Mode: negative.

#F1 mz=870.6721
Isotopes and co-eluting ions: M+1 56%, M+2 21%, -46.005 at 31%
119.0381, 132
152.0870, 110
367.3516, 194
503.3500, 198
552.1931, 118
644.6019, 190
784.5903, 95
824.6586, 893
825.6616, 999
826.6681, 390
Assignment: Composition C49H92NO11-; not identified further. Much of the strong signal is not assigned to this ion. Observed at 5.4 min. CE 20.

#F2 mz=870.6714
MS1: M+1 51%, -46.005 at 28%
279.2390, 81
368.3502, 128
644.6155, 166
645.5908, 165
662.6478, 103 C43H84NO3-
782.6058, 79
824.6615, 999 C48H90NO9-
824.8484, 116
825.6700, 378 C48H91NO9-•
826.6610, 267
Assignment: Best ion formula, uncertain: C49H92NO11-. Observed at 5.4 min. CE 20.

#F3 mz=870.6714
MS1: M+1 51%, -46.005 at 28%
131.0375, 210 C8H5NO-•
367.3577, 494 C24H47O2-
416.2398, 222
644.6088, 336
645.5992, 231
663.6273, 216 C43H83O4-
783.5308, 245
783.5853, 392 C44H81NO10-•
824.6774, 999
870.6608, 368 C49H92NO11- precursor
Assignment: Best ion formula, uncertain: C49H92NO11-. Observed at 5.4 min. CE 20.

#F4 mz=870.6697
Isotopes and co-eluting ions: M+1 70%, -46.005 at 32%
367.3546, 65
503.3647, 70
520.2603, 67
521.3597, 110
783.5898, 57
783.6397, 114 C46H87O9-
784.5827, 69
824.6661, 999 C48H90NO9-
825.6705, 476
826.6854, 119
Assignment: Best ion formula, uncertain: C49H92NO11-. Observed at 5.5 min. CE 20.

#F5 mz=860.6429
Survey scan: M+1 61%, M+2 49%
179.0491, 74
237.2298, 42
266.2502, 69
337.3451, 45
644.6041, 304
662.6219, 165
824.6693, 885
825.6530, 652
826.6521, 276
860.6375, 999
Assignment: Precursor loses H2S to 826.6521, HCl to 824.6693. Observed at 5.5 min. CE 20.

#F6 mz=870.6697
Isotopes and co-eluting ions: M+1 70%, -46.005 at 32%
152.9916, 220
367.3110, 244
367.3554, 585 C24H47O2-
368.3575, 244
425.5129, 237
503.3464, 999
643.6276, 237
783.5831, 430 C44H81NO10-•
824.6641, 688 C48H90NO9-
825.6542, 277
Assignment: Best ion formula, uncertain: C49H92NO11-. Class: Sphingolipids. Observed at 5.5 min. CE 20.

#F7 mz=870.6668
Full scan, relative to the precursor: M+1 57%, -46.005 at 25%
367.3694, 179
408.4043, 151
644.6112, 268
783.5986, 402 C45H83O10-
812.6647, 165 C47H90NO9-
824.6605, 999 C48H90NO9-
825.6812, 505
826.8186, 185
860.6530, 239
870.6764, 255 C49H92NO11- precursor
Assignment: Best ion formula, uncertain: C49H92NO11-. Class: Sphingolipids. Observed at 5.5 min. CE 20.

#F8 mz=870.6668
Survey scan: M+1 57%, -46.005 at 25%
152.9940, 276
203.9231, 289
279.2337, 254 C18H31O2-
280.2415, 438
367.3579, 999 C24H47O2-
368.3602, 279
503.3631, 457
783.6046, 961 C45H83O10-
811.5645, 349
824.6609, 498 C48H90NO9-
Assignment: Best ion formula, uncertain: C49H92NO11-. Class: Sphingolipids. Observed at 5.5 min. CE 20.

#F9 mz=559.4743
125.0236, 999 C6H5O3-
126.0242, 65
449.4752, 88
473.4816, 274
515.4787, 241
516.4847, 126
559.4717, 801 C36H63O4- precursor
Assignment: Ion C36H63O4-, likely [M-H]- of C36H64O4; structure open. This scan alone may not settle the call. Observed at 5.5 min. CE 20.
Possible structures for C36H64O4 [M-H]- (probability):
  CCCCCCCCCCCCCCCCCCCCCCCCCCCCCC(=O)c1c(O)cc(O)cc1O (in silico), p=0.17
  something else, p=0.83

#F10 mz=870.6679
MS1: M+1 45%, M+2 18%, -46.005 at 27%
152.9938, 173
279.2242, 999
367.3568, 944 C24H47O2-
368.3505, 210 C23H46NO2-
415.1987, 150 C20H31O9-
503.3440, 379
783.5690, 310
784.5683, 999 C44H80O11-•
824.6667, 356 C48H90NO9-
825.6759, 306 C48H91NO9-•
Assignment: Best ion formula, uncertain: C49H92NO11-. Observed at 5.5 min. CE 20.

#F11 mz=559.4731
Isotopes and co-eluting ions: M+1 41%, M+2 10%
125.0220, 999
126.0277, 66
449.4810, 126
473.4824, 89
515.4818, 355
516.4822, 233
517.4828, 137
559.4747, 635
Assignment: Composition C36H63O4-; not identified further. This scan alone may not settle the call. Much of the strong signal is not assigned to this ion. Observed at 5.5 min. CE 20.

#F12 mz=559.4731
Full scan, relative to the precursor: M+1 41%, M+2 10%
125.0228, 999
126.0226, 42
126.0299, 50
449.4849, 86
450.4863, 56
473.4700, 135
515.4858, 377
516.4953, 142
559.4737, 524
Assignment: Composition C36H63O4-; not identified further. This scan alone may not settle the call. Much of the strong signal is not assigned to this ion. Observed at 5.5 min. CE 20.

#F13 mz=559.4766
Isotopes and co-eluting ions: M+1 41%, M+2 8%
125.0238, 941 C6H5O3-
127.0264, 59
449.4650, 182
473.4857, 78
515.4855, 360 C35H63O2-
516.4814, 48
517.4904, 39
559.4734, 999 C36H63O4- precursor
Assignment: Ion C36H63O4-, likely [M-H]- of C36H64O4; structure open. This scan alone may not settle the call. Observed at 5.5 min. CE 20.
Possible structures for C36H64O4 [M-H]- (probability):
  CCCCCCCCCCCCCCCCCCCCCCCCCCCCCC(=O)c1c(O)cc(O)cc1O (in silico), p=0.15
  something else, p=0.85

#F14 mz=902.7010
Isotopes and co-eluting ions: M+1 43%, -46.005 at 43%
366.9173, 280
452.3997, 401 C32H52O-•
489.3264, 999 C32H43NO3-•
713.5156, 242 C40H73O10-
842.4822, 136
856.6879, 598 C49H94NO10-
Assignment: Best ion formula, uncertain: C50H96NO12-. This scan alone may not settle the call. Observed at 5.5 min. CE 20.

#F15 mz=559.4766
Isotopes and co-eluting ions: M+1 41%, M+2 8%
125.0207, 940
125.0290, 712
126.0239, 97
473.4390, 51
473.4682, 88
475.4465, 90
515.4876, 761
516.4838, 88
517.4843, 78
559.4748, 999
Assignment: Composition C36H63O4-; not identified further. This scan alone may not settle the call. Observed at 5.5 min. CE 20.

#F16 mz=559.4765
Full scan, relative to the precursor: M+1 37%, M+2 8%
125.0247, 999 C6H5O3-
231.0174, 141
449.4811, 53
450.4642, 41
473.4900, 107
515.3632, 46
515.4769, 79
516.4608, 79
559.4742, 577 C36H63O4- precursor
Assignment: Ion C36H63O4-, likely [M-H]- of C36H64O4; structure open. This scan alone may not settle the call. Observed at 5.5 min. CE 20.
Possible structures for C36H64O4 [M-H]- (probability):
  CCCCCCCCCCCCCCCCCCCCCCCCCCCCCC(=O)c1c(O)cc(O)cc1O (in silico), p=0.17
  something else, p=0.83

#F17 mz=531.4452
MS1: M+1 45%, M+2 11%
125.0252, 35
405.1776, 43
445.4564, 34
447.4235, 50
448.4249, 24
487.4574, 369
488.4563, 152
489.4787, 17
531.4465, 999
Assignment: Precursor loses CO2 to 487.4574. Small ions: 125.0252 C6H5O3-. Observed at 5.5 min. CE 20.

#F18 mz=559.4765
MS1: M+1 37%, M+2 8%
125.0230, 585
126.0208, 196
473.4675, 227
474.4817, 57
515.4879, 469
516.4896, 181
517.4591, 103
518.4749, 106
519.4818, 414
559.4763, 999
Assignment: Composition C36H63O4-; not identified further. This scan alone may not settle the call. Observed at 5.5 min. CE 20.

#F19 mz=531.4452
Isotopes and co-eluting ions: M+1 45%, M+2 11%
125.0232, 40 C6H5O3-
125.1652, 35
278.1780, 27
445.4354, 44
447.4287, 55
448.4420, 34
487.4524, 365 C33H59O2-
488.4565, 114
488.7227, 33
531.4429, 999 C34H59O4- precursor
Assignment: Ion C34H59O4-, likely [M-H]- of C34H60O4; structure open. Class: Organooxygen compounds. This scan alone may not settle the call. Observed at 5.6 min. CE 20.

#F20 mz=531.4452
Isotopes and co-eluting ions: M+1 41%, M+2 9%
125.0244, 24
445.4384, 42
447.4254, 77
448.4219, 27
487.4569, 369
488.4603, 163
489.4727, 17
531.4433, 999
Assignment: Composition C34H59O4-; not identified further. This scan alone may not settle the call. Observed at 5.6 min. CE 20.

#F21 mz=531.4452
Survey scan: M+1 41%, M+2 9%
125.0271, 32
445.4415, 22 C31H57O-
447.4115, 49
447.4332, 22
448.4195, 30
487.4540, 342 C33H59O2-
488.4581, 168
489.4604, 28
513.4306, 30 C34H57O3-
531.4411, 999 C34H59O4- precursor
Assignment: Ion C34H59O4-, likely [M-H]- of C34H60O4; structure open. This scan alone may not settle the call. Observed at 5.6 min. CE 20.
Possible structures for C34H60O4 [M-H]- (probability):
  CCCCCCCCCCCCCCCCCCCCCCCCCCCC(=O)c1c(O)cc(O)cc1O (in silico), p=0.14
  CCCCCCCCCCCCCCCCCCCCCCCCCCCC(=O)Cc1cc(O)cc(=O)o1 (in silico), p=0.03
  something else, p=0.83

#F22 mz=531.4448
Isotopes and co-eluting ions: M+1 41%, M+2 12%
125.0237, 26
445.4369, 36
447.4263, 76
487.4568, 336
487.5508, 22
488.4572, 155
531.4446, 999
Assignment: Composition C34H59O4-; not identified further. This scan alone may not settle the call. Observed at 5.6 min. CE 20.

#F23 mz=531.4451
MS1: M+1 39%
125.0263, 14
445.4444, 33 C31H57O-
447.4165, 37
448.4319, 27
449.4190, 14
487.4534, 335 C33H59O2-
488.4547, 176
489.4618, 26
531.4434, 999 C34H59O4- precursor
Assignment: Ion C34H59O4-, likely [M-H]- of C34H60O4; structure open. Class: Organooxygen compounds. Observed at 5.6 min. CE 20.
Possible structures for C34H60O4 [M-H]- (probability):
  CCCCCCCCCCCCCCCCCCCCCCCCCCCC(=O)c1c(O)cc(O)cc1O (in silico), p=0.11
  something else, p=0.89

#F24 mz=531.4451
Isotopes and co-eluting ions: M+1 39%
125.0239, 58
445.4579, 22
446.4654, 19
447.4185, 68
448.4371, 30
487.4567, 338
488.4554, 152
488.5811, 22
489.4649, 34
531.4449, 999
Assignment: Composition C34H59O4-; not identified further. This scan alone may not settle the call. Observed at 5.6 min. CE 20.

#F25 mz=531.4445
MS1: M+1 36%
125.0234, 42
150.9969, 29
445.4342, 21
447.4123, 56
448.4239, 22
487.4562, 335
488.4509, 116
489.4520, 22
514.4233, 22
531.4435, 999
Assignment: Composition C34H59O4-; not identified further. This scan alone may not settle the call. Observed at 5.6 min. CE 20.

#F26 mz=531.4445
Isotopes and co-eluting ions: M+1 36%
125.0253, 37 C6H5O3-
445.4380, 30 C31H57O-
447.4215, 65 C30H55O2-
448.4148, 28
448.4390, 29
487.4531, 357 C33H59O2-
488.4545, 186
489.4506, 54
531.4427, 999 C34H59O4- precursor
Assignment: Ion C34H59O4-, likely [M-H]- of C34H60O4; structure open. This scan alone may not settle the call. Observed at 5.6 min. CE 20.
Possible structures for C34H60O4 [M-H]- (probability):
  CCCCCCCCCCCCCCCCCCCCCCCCCCCC(=O)c1c(O)cc(O)cc1O (in silico), p=0.14
  CCCCCCCCCCCCCCCCCCCCCCCCCCCC(=O)Cc1cc(O)cc(=O)o1 (in silico), p=0.03
  something else, p=0.83

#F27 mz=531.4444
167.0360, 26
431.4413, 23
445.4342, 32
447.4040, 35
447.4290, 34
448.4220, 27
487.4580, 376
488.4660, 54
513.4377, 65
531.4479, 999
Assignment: Formula candidates: C31H63O4S- (score 0.42, explains 47%). Observed at 5.6 min. CE 20.

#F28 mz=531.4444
125.0268, 39
218.2228, 20
333.2061, 33 C20H29O4-
446.4481, 38
447.4336, 20
449.4340, 23 C30H57O2-
487.4536, 286 C33H59O2-
488.4697, 148
523.3593, 38
531.4448, 999 C34H59O4- precursor
Assignment: Ion C34H59O4-, likely [M-H]- of C34H60O4; structure open. Class: Organooxygen compounds. This scan alone may not settle the call. Observed at 5.6 min. CE 20.

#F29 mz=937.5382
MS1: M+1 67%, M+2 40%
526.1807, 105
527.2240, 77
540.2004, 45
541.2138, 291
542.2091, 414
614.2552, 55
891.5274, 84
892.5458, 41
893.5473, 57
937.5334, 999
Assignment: Precursor loses CO2 to 893.5473, CH2O2 to 891.5274. Observed at 5.7 min. CE 20.

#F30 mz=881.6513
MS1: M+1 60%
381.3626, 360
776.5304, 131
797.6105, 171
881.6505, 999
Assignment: Best ion formula, uncertain: C54H89O9-. This scan alone may not settle the call. Observed at 5.7 min. CE 20.

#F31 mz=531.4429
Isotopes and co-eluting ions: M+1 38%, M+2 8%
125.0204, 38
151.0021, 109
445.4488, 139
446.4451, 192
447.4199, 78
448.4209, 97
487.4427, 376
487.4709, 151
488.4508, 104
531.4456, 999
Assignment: Composition C34H59O4-; not identified further. This scan alone may not settle the call. Observed at 5.7 min. CE 20.

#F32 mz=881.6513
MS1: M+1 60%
105.8830, 766
113.0233, 633 C5H5O3-
381.3721, 999 C25H49O2-
795.5737, 799 C49H79O8-
Assignment: Best ion formula, uncertain: C54H89O9-. Observed at 5.7 min. CE 20.

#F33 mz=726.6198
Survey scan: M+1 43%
247.0175, 194
337.3785, 427
383.3500, 815 C24H47O3-
393.2142, 194
576.0446, 223
650.5914, 340
680.6178, 999 C42H82NO5-
Assignment: Tentatively the lipid Cer 42:1;O4 (C42H83NO5, [M+HCOO]-). This scan alone may not settle the call. Observed at 5.7 min. CE 20.

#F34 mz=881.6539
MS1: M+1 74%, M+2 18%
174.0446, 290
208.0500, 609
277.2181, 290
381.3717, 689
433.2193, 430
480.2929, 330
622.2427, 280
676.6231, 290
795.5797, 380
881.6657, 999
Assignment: Best ion formula, uncertain: C54H89O9-. This scan alone may not settle the call. Observed at 5.7 min. CE 20.

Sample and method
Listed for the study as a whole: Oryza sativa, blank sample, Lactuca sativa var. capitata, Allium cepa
Mass spectrometer: Waters Xevo G2 Q-Tof
Run details: tissue: leaf, stem; growth med: soil (promix and vermiculite); organism: Ricinus communis
Data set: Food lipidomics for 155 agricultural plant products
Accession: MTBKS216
